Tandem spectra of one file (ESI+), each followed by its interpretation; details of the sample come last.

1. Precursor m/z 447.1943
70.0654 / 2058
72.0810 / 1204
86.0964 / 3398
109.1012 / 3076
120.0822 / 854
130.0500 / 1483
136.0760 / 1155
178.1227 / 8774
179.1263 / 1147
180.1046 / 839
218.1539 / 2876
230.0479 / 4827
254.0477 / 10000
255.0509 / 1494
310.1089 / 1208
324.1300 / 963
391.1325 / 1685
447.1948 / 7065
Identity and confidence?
Neutral losses: C4H8 to 391.1325. By mass alone: 136.0760 C8H10NO+, 130.0500 C5H8NO3+, 109.1012 C8H13+, 86.0964 C5H12N+, 72.0810 C4H10N+, 70.0654 C4H8N+. Commonly read as 86.0964 (leucine or isoleucine immonium), 70.0654 (proline immonium), though other structures fit. tR 154 s.

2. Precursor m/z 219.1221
67.0545 / 2524 C5H7+
81.0707 / 883 C6H9+
91.0552 / 663 C7H7+
95.0865 / 617 C7H11+
105.0701 / 867 C8H9+
107.0503 / 570
109.0284 / 1031 C6H5O2+
109.1012 / 7476 C8H13+
110.1047 / 758
119.0857 / 1499 C9H11+
137.0965 / 748 C9H13O+
147.1172 / 1416
155.1066 / 2988 C9H15O2+
159.1190 / 596
161.0616 / 556
173.1173 / 10000 C9H17O3+
174.1233 / 1194
192.0484 / 941
What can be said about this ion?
Tentatively 2-Hydroxydecanedioic acid, O=C(O)CCCCCCCC(O)C(=O)O (C10H18O5, [M+H]+). tR 154 s.
Structure candidates for C10H18O5 [M+H]+, most likely first: 2-Hydroxydecanedioic acid, O=C(O)CCCCCCCC(O)C(=O)O: 55% | not listed: 45%

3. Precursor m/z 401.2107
70.0653 / 4668 C4H8N+
72.0810 / 10000 C4H10N+
86.0964 / 9795 C5H12N+
107.0504 / 2025
120.0809 / 1165 C8H10N+
123.0441 / 2014 C7H7O2+
129.1039 / 1440
159.0939 / 1703
170.0600 / 1854 C11H8NO+
171.1490 / 1830 C9H19N2O+
188.0707 / 1738 C11H10NO2+
215.1392 / 1837 C10H19N2O3+
220.1332 / 6958 C13H18NO2+
236.1278 / 6860 C13H18NO3+
237.1355 / 1355 C13H19NO3+•
237.1635 / 4968 C18H21+
253.1543 / 5356 C13H21N2O3+
401.2096 / 5562 C22H29N2O5+ (precursor)
Annotation?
C22H29N2O5+; most likely C22H28N2O5 as [M+H]+. No structure assigned. tR 154 s.
Structure candidates for C22H28N2O5 [M+H]+, most likely first: O=C(CCc1ccc(O)cc1)NCCCCNC(=O)CCc1ccc(O)c(O)c1 (in silico): 22% | not listed: 78%

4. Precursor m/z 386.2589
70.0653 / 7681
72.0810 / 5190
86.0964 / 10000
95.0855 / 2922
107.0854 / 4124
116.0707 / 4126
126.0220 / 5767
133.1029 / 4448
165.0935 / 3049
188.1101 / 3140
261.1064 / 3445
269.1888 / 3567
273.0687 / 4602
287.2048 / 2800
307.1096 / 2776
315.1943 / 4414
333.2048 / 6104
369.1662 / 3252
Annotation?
By mass alone: 116.0707 C5H10NO2+, 107.0854 C8H11+, 95.0855 C7H11+, 86.0964 C5H12N+, 72.0810 C4H10N+, 70.0653 C4H8N+. Commonly read as 86.0964 (leucine or isoleucine immonium), 70.0653 (proline immonium), though other structures fit. tR 154 s.

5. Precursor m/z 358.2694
69.0707 / 273
70.0660 / 336
72.0811 / 296
86.0965 / 10000 C5H12N+
87.1007 / 532
110.0715 / 251
126.0221 / 315
137.0599 / 495 C8H9O2+
199.1807 / 3970 C11H23N2O+
200.1840 / 567
204.1418 / 309
227.1754 / 1306 C12H23N2O2+
228.1786 / 206
232.1331 / 403
245.1858 / 369
Which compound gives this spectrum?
C18H36N3O4+; most likely C18H35N3O4 as [M+H]+. No structure assigned. tR 156 s.
Structure candidates for C18H35N3O4 [M+H]+, most likely first: Leu-leu-leu, CC(C)CC(N)C(=O)NC(CC(C)C)C(=O)NC(CC(C)C)C(=O)O: 15% | Ile-Ile-Ile, CCC(C)C(N)C(=O)NC(C(=O)NC(C(=O)O)C(C)CC)C(C)CC: 4% | not listed: 81%

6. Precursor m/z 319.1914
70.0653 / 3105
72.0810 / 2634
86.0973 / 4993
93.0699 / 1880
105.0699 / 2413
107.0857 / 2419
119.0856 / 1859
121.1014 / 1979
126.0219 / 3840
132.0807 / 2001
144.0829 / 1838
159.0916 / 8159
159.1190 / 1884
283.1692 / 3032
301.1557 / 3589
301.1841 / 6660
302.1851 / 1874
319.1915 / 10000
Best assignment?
Neutral losses: 2 H2O to 283.1692. By mass alone: 159.0916 C10H11N2+, 132.0807 C9H10N+, 121.1014 C9H13+, 119.0856 C9H11+, 107.0857 C8H11+, 105.0699 C8H9+, 93.0699 C7H9+, 86.0973 C5H12N+, 72.0810 C4H10N+, 70.0653 C4H8N+. Commonly read as 159.0916 (tryptophan immonium), 86.0973 (leucine or isoleucine immonium), 70.0653 (proline immonium), though other structures fit. tR 156 s.

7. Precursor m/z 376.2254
70.0654 / 8950 C4H8N+
72.0810 / 3359 C4H10N+
86.0964 / 10000 C5H12N+
104.0529 / 875
120.0808 / 3821 C8H10N+
126.0221 / 1692
132.1020 / 830 C6H14NO2+
166.0865 / 941 C9H12NO2+
183.1493 / 2600 C10H19N2O+
185.1650 / 4673 C10H21N2O+
213.1595 / 1691 C11H21N2O2+
217.1357 / 2452
229.1543 / 3062 C11H21N2O3+
244.0948 / 1036
245.1298 / 988 C14H17N2O2+
257.1026 / 1165
263.1396 / 1130 C14H19N2O3+
376.2259 / 883 C20H30N3O4+ (precursor)
Annotation?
C20H30N3O4+; most likely C20H29N3O4 as [M+H]+. No structure assigned. tR 156 s.

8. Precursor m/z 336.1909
70.0653 / 567 C4H8N+
81.0700 / 507 C6H9+
86.0964 / 5767 C5H12N+
93.0698 / 459 C7H9+
95.0854 / 551 C7H11+
107.0867 / 540
120.0808 / 10000 C8H10N+
121.0857 / 962
126.0220 / 2136
132.1020 / 857 C6H14NO2+
143.1180 / 7988 C7H15N2O+
144.1216 / 726
149.1324 / 533 C11H17+
166.0861 / 3064 C9H12NO2+
171.1153 / 1482
177.1022 / 5835 C10H13N2O+
178.1057 / 823
205.0972 / 1178 C11H13N2O2+
Annotation?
[M+H]+ of C17H25N3O4; a weak lead is Gly-Leu-Phe, CC(C)CC(NC(=O)CN)C(=O)NC(Cc1ccccc1)C(=O)O or something close to it. tR 156 s.
Structure candidates for C17H25N3O4 [M+H]+, most likely first: Gly-Leu-Phe, CC(C)CC(NC(=O)CN)C(=O)NC(Cc1ccccc1)C(=O)O: 29% | Gly-Phe-Leu, CC(C)CC(NC(=O)C(Cc1ccccc1)NC(=O)CN)C(=O)O: 5% | Gly-Phe-Ile, CCC(C)C(NC(=O)C(Cc1ccccc1)NC(=O)CN)C(=O)O: 5% | Gly-Ile-Phe, CCC(C)C(NC(=O)CN)C(=O)NC(Cc1ccccc1)C(=O)O: 5% | not listed: 56%

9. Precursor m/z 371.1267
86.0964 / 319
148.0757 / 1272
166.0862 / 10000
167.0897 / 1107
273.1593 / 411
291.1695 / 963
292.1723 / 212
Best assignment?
Tentative formulas, best first: C16H23N2O6S+, score 0.35. tR 157 s.

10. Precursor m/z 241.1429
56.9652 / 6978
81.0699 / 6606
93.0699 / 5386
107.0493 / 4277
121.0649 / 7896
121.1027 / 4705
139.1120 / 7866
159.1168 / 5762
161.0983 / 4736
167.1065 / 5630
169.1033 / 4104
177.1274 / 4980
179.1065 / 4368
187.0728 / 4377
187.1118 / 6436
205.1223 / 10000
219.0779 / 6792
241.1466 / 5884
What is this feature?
Neutral losses: 2 H2O to 205.1223, 3 H2O to 187.1118, CH2O2 + H2O to 177.1274. By mass alone: 93.0699 C7H9+, 81.0699 C6H9+. tR 158 s.

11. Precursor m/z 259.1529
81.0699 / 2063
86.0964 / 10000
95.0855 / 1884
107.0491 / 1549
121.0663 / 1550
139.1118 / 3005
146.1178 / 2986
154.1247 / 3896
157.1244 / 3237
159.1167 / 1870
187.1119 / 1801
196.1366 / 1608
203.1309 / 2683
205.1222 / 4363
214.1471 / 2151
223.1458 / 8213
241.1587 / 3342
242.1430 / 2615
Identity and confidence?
Neutral losses: 3 H2O to 205.1222. By mass alone: 159.1167 C12H15+, 95.0855 C7H11+, 86.0964 C5H12N+, 81.0699 C6H9+. Commonly read as 86.0964 (leucine or isoleucine immonium), though other structures fit. tR 158 s.

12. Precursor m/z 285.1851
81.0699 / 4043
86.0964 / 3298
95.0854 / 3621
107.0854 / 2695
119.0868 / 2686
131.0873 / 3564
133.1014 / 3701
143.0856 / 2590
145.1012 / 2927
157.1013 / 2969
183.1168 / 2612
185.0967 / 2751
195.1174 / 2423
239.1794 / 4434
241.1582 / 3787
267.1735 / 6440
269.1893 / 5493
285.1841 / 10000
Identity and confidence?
Neutral losses: H2O to 267.1735, CH2O2 to 239.1794. By mass alone: 157.1013 C12H13+, 145.1012 C11H13+, 143.0856 C11H11+, 133.1014 C10H13+, 107.0854 C8H11+, 95.0854 C7H11+, 86.0964 C5H12N+, 81.0699 C6H9+. Commonly read as 86.0964 (leucine or isoleucine immonium), though other structures fit. tR 158 s.

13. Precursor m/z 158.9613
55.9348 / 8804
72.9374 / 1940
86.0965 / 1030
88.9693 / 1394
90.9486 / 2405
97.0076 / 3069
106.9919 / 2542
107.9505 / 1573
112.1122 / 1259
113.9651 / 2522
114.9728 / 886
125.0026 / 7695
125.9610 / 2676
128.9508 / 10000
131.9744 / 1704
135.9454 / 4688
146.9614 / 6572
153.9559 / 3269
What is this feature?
Reads as inorganic or metal-containing ion. tR 159 s.

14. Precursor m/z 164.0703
91.0540 / 522 C7H7+
93.0699 / 254
95.0492 / 236
105.0700 / 254
116.9663 / 450
119.0854 / 319
120.0807 / 1164 C8H10N+
123.0802 / 492
131.0492 / 307
136.0758 / 10000 C8H10NO+
137.0793 / 1088
137.0961 / 221
139.9821 / 709
140.0706 / 270
140.9827 / 252
141.9787 / 387
142.9673 / 528
164.0703 / 2642 C9H10NO2+ (precursor)
What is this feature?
[M+H-H2O]+ of C9H11NO3; a weak lead is Tyrosine, NC(Cc1ccc(O)cc1)C(=O)O or something close to it. tR 160 s.
Structure candidates for C9H11NO3 [M+H-H2O]+, most likely first: Tyrosine, NC(Cc1ccc(O)cc1)C(=O)O: 7% | 3-Hydroxyphenylalanine, NC(Cc1cccc(O)c1)C(=O)O: 3% | not listed: 90%

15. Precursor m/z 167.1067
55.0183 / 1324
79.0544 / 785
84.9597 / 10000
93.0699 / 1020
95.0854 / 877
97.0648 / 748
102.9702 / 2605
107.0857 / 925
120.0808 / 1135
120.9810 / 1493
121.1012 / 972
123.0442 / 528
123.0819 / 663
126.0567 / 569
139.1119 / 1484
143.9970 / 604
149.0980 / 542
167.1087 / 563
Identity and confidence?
Neutral losses: CO to 139.1119. By mass alone: 121.1012 C9H13+, 120.0808 C8H10N+, 107.0857 C8H11+, 95.0854 C7H11+, 93.0699 C7H9+, 79.0544 C6H7+, 55.0183 C3H3O+. tR 161 s.

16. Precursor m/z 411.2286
70.0654 / 626 C4H8N+
86.0964 / 713 C5H12N+
107.0491 / 1719 C7H7O+
108.0807 / 665 C7H10N+
120.0808 / 920 C8H10N+
126.0220 / 521
136.1123 / 554 C9H14N+
138.0914 / 4517 C8H12NO+
162.0911 / 1284 C10H12NO+
168.1018 / 2671 C9H14NO2+
180.1019 / 8354 C10H14NO2+
181.1052 / 1038
182.1181 / 498 C10H16NO2+
214.1232 / 471 C14H16NO+
274.1430 / 4553 C16H20NO3+
275.1464 / 919
287.1050 / 10000
288.1078 / 1111
Identity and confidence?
C24H31N2O4+; most likely C24H30N2O4 as [M+H]+. No structure assigned. A better scan would help confirm this. tR 161 s.

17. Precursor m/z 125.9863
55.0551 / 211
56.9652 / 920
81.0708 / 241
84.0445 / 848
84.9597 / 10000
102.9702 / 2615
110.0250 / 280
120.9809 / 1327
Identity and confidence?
Probably not a sample metabolite as such: calcium adduct ion, CaC3H4NO2+. tR 162 s.

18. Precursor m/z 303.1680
96.0807 / 202
120.0809 / 268
124.0758 / 2455 C7H10NO+
126.0220 / 219
138.0914 / 364
164.0704 / 344
180.1019 / 10000 C10H14NO2+
181.1053 / 1340
303.1672 / 356 C17H23N2O3+ (precursor)
What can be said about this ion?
Ion formula probably C17H23N2O3+. tR 162 s.

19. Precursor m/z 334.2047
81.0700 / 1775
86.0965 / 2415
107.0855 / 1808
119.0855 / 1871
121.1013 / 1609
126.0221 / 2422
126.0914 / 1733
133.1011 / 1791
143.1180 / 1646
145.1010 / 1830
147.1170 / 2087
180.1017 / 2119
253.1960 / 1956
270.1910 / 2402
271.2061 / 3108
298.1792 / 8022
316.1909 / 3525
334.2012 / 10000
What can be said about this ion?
By mass alone: 147.1170 C11H15+, 145.1010 C11H13+, 133.1011 C10H13+, 121.1013 C9H13+, 119.0855 C9H11+, 107.0855 C8H11+, 86.0965 C5H12N+, 81.0700 C6H9+. Commonly read as 86.0965 (leucine or isoleucine immonium), though other structures fit. tR 162 s.

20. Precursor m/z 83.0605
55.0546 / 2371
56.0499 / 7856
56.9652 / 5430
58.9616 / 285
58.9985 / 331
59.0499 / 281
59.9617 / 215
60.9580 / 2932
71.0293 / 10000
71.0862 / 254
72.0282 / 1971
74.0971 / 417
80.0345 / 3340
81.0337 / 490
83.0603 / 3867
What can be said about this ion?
The ion is C4H7N2+. A better scan would help confirm this. Some main peaks are unassigned, so the spectrum may be mixed. tR 163 s.

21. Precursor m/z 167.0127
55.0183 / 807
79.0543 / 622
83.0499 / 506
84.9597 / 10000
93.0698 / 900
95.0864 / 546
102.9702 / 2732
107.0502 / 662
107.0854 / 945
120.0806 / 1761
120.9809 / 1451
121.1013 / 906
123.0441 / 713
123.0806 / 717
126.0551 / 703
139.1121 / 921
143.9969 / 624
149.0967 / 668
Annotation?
Reads as inorganic or metal-containing ion. A better scan would help confirm this. tR 163 s.

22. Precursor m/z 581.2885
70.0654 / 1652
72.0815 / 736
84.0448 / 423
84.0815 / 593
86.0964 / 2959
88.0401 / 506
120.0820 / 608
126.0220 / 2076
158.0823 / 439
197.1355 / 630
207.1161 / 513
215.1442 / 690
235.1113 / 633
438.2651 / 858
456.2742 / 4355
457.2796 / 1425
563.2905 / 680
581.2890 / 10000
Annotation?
By mass alone: 88.0401 C3H6NO2+, 86.0964 C5H12N+, 84.0815 C5H10N+, 84.0448 C4H6NO+, 72.0815 C4H10N+, 70.0654 C4H8N+. Commonly read as 86.0964 (leucine or isoleucine immonium), 70.0654 (proline immonium), though other structures fit. tR 163 s.

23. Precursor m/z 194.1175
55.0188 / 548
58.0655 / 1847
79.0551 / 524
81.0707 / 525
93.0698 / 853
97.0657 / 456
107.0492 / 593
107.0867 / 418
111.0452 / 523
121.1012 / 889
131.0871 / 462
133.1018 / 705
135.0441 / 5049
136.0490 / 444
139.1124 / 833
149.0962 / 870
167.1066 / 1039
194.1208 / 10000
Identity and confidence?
Neutral losses: HCN to 167.1066, CH3NO to 149.0962, C3H9N to 135.0441. Tentative formulas, best first: C11H16NO2+, score 0.83. The first would be C11H15NO2 as [M+H]+. Assuming C11H16NO2+: main product ions: 167.1066 C10H15O2+, 149.0962 C10H13O+, 139.1124 C9H15O+, 135.0441 C8H7O2+, 133.1018 C10H13+, 121.1012 C9H13+, 107.0492 C7H7O+, 97.0657 C6H9O+, 93.0698 C7H9+, 81.0707 C6H9+, 79.0551 C6H7+, 58.0655 C3H8N+, 55.0188 C3H3O+. tR 163 s.

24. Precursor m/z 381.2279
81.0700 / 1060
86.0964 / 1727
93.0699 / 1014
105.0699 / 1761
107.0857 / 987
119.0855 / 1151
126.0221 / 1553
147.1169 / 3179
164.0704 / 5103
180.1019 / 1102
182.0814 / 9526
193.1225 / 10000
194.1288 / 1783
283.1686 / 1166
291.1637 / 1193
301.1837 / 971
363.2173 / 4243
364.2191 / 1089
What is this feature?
Neutral losses: H2O to 363.2173. By mass alone: 147.1169 C11H15+, 119.0855 C9H11+, 107.0857 C8H11+, 105.0699 C8H9+, 93.0699 C7H9+, 86.0964 C5H12N+, 81.0700 C6H9+. Commonly read as 86.0964 (leucine or isoleucine immonium), though other structures fit. tR 164 s.

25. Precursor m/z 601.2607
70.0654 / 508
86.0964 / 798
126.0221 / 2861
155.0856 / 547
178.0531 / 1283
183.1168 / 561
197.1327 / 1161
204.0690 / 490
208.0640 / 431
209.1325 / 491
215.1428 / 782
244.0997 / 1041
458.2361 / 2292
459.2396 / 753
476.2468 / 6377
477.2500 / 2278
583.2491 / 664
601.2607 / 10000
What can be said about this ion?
Neutral losses: H2O to 583.2491. By mass alone: 155.0856 C12H11+, 86.0964 C5H12N+, 70.0654 C4H8N+. Tentative formulas, best first: C27H41N2O13+, score 0.16. tR 164 s.

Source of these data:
Organism or sample type: Mus musculus
Instrument: Q-Exactive
Preparation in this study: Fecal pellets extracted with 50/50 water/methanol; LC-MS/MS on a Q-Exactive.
Cage: 1
Setting: In chamber
Medium: high-fat diet
Material: feces
Extract: 50/50 water/methanol
Treatment: intermittent hypoxia (IHH)
Time: collection 6
Latitude and longitude as deposited: 32.84 N, 117.26 W
Genotype: LDLR knockout
Dose: 8 weeks
Data set: Mouse Fecal Metabolites
